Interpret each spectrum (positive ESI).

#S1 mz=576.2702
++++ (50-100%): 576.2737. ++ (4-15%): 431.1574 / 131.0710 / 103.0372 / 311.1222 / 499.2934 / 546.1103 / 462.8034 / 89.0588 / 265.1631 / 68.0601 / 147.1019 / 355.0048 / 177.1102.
By mass alone: 147.1019 C7H15O3+, 131.0710 C6H11O3+. No formula scored well. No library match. It comes off at 538 s.

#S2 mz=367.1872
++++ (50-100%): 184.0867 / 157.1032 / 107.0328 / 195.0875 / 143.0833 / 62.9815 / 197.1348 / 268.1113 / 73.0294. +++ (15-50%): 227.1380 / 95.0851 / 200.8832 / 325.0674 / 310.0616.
Best ion formula, uncertain: C21H28NaO4+. This scan alone may not settle the call. Some main peaks are unassigned, so the spectrum may be mixed. It comes off at 497 s.

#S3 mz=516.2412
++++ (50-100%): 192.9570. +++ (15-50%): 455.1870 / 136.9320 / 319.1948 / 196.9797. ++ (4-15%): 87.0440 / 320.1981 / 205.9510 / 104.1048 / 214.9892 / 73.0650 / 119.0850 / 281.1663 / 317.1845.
By mass alone: 87.0440 C4H7O2+, 73.0650 C4H9O+. No formula scored well. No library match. It comes off at 519 s.

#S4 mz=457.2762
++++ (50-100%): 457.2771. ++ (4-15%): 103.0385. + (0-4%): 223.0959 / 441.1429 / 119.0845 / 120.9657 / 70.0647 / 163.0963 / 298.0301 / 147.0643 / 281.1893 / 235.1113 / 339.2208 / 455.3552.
By mass alone: 103.0385 C4H7O3+, 70.0647 C4H8N+. Often a marker: 70.0647 (proline immonium); isomers are possible. No formula scored well. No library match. It comes off at 570 s.

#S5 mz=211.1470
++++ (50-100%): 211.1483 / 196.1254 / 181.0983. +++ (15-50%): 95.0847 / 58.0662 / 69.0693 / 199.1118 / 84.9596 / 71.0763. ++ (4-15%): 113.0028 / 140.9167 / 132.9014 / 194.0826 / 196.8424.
Best ion formula, uncertain: C16H19+. May be an in-source fragment. It comes off at 640 s.

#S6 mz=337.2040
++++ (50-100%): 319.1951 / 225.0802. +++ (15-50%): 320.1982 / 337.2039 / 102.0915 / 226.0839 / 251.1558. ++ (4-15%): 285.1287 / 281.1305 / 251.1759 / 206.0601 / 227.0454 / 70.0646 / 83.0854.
Precursor loses H2O to 319.1951. By mass alone: 102.0915 C5H12NO+, 83.0854 C6H11+, 70.0646 C4H8N+. No formula scored well. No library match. It comes off at 596 s.

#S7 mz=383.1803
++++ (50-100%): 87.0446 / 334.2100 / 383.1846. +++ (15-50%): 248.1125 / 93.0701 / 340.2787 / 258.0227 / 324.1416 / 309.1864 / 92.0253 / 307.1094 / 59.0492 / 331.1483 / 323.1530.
By mass alone: 93.0701 C7H9+, 87.0446 C4H7O2+, 59.0492 C3H7O+. No formula scored well. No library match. It comes off at 554 s.

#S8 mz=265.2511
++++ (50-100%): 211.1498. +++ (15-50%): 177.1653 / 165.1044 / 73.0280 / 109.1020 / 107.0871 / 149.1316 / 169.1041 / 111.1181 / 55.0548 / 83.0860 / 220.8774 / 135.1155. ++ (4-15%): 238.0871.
Ion formula C18H33O+; adduct and structure open. This scan alone may not settle the call. Some main peaks are unassigned, so the spectrum may be mixed. It comes off at 653 s.

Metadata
Organism or sample type: Tolypocladium inflatum
MS platform: 6545 Q-TOF LC/MS
Preparation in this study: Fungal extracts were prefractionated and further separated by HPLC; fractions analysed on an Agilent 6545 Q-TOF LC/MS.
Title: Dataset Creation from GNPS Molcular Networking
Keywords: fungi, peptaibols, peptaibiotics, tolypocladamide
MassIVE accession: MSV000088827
